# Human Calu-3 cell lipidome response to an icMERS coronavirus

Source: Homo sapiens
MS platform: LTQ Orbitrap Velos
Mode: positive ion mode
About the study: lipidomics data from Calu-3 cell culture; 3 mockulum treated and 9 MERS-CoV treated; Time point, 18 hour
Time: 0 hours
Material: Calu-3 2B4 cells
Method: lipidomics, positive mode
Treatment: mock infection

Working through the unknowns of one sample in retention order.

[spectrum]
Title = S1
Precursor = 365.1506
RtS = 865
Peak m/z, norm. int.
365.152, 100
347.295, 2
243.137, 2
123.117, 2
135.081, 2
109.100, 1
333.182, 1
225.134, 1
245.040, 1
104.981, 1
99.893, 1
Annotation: Ion formula probably C24H22NaO2+. Another ion of the same compound would help confirm this.

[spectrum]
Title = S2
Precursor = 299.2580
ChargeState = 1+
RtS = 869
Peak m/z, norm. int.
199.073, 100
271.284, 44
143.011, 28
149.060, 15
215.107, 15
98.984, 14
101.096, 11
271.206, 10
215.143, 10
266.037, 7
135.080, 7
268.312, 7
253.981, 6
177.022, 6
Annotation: Ion formula probably C18H35O3+. Another ion of the same compound would help confirm this.

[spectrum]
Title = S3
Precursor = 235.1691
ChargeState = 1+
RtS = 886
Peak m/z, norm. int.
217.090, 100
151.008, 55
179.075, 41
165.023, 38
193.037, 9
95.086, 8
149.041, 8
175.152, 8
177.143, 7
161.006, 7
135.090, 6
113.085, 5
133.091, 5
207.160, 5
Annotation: The ion is C15H23O2+. This scan alone may not settle the call. Much of the strong signal is not assigned to this ion.

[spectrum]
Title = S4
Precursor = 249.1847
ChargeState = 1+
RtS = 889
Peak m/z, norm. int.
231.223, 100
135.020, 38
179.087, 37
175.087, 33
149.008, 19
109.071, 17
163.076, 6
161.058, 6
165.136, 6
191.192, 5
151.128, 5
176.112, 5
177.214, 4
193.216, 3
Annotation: The ion is C16H25O2+. This scan alone may not settle the call. Much of the strong signal is not assigned to this ion.

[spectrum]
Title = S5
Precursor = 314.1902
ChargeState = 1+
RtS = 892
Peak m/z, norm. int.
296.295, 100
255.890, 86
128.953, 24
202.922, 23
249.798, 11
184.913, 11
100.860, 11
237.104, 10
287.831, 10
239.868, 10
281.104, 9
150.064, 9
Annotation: Ion formula probably C23H24N+. Another ion of the same compound would help confirm this.

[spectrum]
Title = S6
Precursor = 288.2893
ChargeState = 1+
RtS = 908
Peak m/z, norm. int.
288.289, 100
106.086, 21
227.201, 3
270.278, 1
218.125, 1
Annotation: The ion is C17H38NO2+. (p = 1.00).
Chance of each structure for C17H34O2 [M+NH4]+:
- Methyl hexadecanoate, CCCCCCCCCCCCCCCC(=O)OC (30%)
- FA 17:0, CCCCCCCCCCCCCCCCC(=O)O (8%)
- something else (62%)
Peaks:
- 288.289 C17H38NO2+ precursor
- 270.278 C17H36NO+ loss of H2O
- 106.086 C4H12NO2+

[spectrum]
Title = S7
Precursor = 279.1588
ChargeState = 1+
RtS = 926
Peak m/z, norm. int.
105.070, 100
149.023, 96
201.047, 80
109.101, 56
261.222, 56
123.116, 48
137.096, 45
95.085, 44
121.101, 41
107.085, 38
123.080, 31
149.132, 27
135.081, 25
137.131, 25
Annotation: C16H23O4+; most likely C16H22O4 as [M+H]+. No structure assigned. Class: Benzene and substituted derivatives. This scan alone may not settle the call. (p = 0.76).
Chance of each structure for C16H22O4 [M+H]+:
- Dibutyl phthalate, CCCCOC(=O)c1ccccc1C(=O)OCCCC (7%)
- Octyl hydrogen phthalate, CCCCCCCCOC(=O)c1ccccc1C(=O)O (3%)
- Diisobutyl phthalate, CC(C)COC(=O)c1ccccc1C(=O)OCC(C)C (3%)
- something else (87%)
Peaks:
- 149.132 C11H17+
- 149.023 C8H5O3+
- 137.096 C9H13O+
- 135.081 C9H11O+
- 123.116 C9H15+
- 123.080 C8H11O+
- 121.101 C9H13+
- 109.101 C8H13+
- 107.085 C8H11+
- 105.070 C8H9+
- 95.085 C7H11+

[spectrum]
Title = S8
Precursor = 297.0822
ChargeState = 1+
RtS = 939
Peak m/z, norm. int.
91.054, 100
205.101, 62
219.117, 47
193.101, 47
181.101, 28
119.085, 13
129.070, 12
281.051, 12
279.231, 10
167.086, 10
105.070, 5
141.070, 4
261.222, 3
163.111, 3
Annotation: By mass alone: 91.054 C7H7+. Commonly read as 91.054 (benzyl or tropylium), though other structures fit.

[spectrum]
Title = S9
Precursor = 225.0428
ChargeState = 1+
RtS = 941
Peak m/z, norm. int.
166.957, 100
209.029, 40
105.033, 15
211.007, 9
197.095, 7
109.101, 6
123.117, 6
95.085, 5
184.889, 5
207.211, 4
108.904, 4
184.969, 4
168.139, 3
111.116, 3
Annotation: No confident match or formula.

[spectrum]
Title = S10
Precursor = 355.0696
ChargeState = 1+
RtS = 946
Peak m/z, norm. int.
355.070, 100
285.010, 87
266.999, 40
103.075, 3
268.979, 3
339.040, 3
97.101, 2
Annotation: Likely siloxane background ion. (p = 0.95)

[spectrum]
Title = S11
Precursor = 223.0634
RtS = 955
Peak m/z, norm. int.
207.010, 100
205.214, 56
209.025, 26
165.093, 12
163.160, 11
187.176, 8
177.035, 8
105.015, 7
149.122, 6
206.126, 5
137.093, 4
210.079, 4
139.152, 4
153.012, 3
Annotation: Likely siloxane background ion. This scan alone may not settle the call. (p = 0.93)

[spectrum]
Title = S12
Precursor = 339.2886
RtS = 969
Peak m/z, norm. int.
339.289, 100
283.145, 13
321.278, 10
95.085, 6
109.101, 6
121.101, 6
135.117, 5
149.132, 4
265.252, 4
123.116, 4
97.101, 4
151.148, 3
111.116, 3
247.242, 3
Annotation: The ion is C21H39O3+. (p = 1.00).
Peaks:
- 339.289 C21H39O3+ precursor
- 321.278 C21H37O2+ loss of H2O
- 265.252 C18H33O+ loss of C3H6O2
- 247.242 C18H31+ loss of C3H8O3
- 151.148 C11H19+
- 149.132 C11H17+
- 135.117 C10H15+
- 123.116 C9H15+
- 121.101 C9H13+
- 111.116 C8H15+
- 109.101 C8H13+
- 97.101 C7H13+
- 95.085 C7H11+

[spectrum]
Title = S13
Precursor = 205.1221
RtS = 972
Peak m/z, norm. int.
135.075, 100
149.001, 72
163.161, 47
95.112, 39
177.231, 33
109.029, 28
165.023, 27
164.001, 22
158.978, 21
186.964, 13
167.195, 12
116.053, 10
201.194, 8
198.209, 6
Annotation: The ion is C13H17O2+. This scan alone may not settle the call. Much of the strong signal is not assigned to this ion.

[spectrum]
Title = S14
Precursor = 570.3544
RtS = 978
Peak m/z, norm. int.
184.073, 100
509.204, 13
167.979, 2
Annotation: C30H53NO7P+; most likely C30H52NO7P as [M+H]+. No structure assigned. (p = 0.83).
Peaks:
- 184.073 C5H15NO4P+

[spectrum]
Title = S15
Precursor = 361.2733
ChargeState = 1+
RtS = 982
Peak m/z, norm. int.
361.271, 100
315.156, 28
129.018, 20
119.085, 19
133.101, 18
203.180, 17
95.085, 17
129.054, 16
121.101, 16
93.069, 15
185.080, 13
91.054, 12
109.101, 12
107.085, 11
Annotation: By mass alone: 133.101 C10H13+, 121.101 C9H13+, 119.085 C9H11+, 109.101 C8H13+, 107.085 C8H11+, 95.085 C7H11+, 93.069 C7H9+, 91.054 C7H7+. Commonly read as 91.054 (benzyl or tropylium), though other structures fit.

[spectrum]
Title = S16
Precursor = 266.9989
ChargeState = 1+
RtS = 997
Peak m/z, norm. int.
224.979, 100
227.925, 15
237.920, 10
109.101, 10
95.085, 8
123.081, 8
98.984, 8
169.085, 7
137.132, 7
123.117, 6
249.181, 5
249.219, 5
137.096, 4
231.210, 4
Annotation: No annotation.

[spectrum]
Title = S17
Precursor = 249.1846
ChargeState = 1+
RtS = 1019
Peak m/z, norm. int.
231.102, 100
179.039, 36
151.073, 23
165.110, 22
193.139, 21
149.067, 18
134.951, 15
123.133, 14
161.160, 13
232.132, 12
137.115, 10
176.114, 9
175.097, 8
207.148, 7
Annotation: The ion is C16H25O2+. This scan alone may not settle the call. Much of the strong signal is not assigned to this ion.

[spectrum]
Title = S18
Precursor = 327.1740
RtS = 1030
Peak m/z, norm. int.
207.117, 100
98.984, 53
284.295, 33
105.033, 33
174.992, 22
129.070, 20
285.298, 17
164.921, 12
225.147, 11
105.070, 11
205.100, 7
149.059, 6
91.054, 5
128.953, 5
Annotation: Ion formula probably C24H23O+. (p = 0.57).
Chance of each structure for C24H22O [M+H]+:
- O=C(CC(CC=Cc1ccccc1)c1ccccc1)c1ccccc1 (in silico) (15%)
- something else (85%)
Peaks:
- 207.117 C16H15+
- 205.100 C16H13+
- 129.070 C10H9+
- 105.070 C8H9+
- 105.033 C7H5O+
- 91.054 C7H7+

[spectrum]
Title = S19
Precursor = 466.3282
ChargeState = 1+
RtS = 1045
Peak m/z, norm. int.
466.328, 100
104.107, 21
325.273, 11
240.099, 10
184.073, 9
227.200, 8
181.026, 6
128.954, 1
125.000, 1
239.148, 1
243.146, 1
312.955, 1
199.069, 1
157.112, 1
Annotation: C23H49NO6P+; most likely C23H48NO6P as [M+H]+. No structure assigned. Class: Glycerophospholipids. (p = 0.96).
Peaks:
- 466.328 C23H49NO6P+ precursor
- 325.273 C20H37O3+
- 240.099 C8H19NO5P+
- 227.200 C14H27O2+
- 184.073 C5H15NO4P+
- 181.026 C5H10O5P+
- 125.000 C2H6O4P+
- 104.107 C5H14NO+

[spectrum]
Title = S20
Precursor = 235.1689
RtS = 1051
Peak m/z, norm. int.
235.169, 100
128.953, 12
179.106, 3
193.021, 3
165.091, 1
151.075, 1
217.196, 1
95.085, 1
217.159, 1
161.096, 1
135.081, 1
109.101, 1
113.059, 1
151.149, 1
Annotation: C15H23O2+; most likely C15H22O2 as [M+H]+. No structure assigned.

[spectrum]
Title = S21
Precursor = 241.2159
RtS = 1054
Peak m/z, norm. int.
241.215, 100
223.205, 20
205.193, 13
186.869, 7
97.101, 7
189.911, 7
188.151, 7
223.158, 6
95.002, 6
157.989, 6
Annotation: Ion formula probably C15H29O2+.

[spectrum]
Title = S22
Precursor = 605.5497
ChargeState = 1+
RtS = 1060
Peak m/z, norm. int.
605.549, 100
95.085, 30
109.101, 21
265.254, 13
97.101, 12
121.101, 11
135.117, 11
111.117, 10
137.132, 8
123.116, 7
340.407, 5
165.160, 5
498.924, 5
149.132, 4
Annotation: C39H73O4+; most likely C39H74O5 as [M+H-H2O]+. No structure assigned. (p = 0.90).
Peaks:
- 605.549 C39H73O4+ precursor
- 149.132 C11H17+
- 137.132 C10H17+
- 135.117 C10H15+
- 123.116 C9H15+
- 121.101 C9H13+
- 111.117 C8H15+
- 109.101 C8H13+
- 97.101 C7H13+
- 95.085 C7H11+

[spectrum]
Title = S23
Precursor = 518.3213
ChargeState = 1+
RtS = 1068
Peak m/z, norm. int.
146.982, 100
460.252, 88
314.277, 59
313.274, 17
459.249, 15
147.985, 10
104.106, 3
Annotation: A weak lead: LPC 16:0, C24H50NO7P, [M+Na]+.

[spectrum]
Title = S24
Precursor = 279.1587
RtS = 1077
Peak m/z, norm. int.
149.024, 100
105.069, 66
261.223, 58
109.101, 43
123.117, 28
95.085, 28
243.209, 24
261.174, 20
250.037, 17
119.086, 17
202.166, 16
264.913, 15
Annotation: C16H23O4+; most likely C16H22O4 as [M+H]+. No structure assigned. Class: Benzene and substituted derivatives. (p = 0.80).
Chance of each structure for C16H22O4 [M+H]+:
- Dibutyl phthalate, CCCCOC(=O)c1ccccc1C(=O)OCCCC (9%)
- Octyl hydrogen phthalate, CCCCCCCCOC(=O)c1ccccc1C(=O)O (4%)
- something else (87%)
Peaks:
- 149.024 C8H5O3+
- 123.117 C9H15+
- 119.086 C9H11+
- 109.101 C8H13+
- 105.069 C8H9+
- 95.085 C7H11+

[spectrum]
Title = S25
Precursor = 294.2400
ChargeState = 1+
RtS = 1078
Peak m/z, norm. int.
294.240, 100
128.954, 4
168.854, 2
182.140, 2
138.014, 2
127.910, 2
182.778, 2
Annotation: Ion formula probably C16H33NNaO2+. Another ion of the same compound would help confirm this.

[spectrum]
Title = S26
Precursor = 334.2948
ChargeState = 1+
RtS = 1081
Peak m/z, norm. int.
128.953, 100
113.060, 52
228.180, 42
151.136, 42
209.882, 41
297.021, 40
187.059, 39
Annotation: Ion formula probably C18H40NO4+.

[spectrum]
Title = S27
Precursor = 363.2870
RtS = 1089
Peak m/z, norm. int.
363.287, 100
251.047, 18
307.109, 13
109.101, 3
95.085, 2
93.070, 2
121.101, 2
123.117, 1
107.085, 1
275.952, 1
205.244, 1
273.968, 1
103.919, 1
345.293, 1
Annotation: By mass alone: 123.117 C9H15+, 121.101 C9H13+, 109.101 C8H13+, 107.085 C8H11+, 95.085 C7H11+, 93.070 C7H9+.

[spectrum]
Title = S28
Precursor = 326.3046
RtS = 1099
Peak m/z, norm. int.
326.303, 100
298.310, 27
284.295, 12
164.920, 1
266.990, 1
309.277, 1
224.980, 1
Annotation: Ranked ion formulas (unconfirmed): C20H40NO2+ 0.87. The first would be C20H39NO2 as [M+H]+. Assuming C20H40NO2+: fragment formulas: 298.310 C19H40NO+, 284.295 C18H38NO+. Neutral losses: CO to 298.310, C2H2O to 284.295.

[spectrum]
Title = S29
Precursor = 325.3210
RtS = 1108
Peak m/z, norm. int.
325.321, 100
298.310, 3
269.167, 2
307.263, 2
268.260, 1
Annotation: Ion formula probably C20H41N2O+.
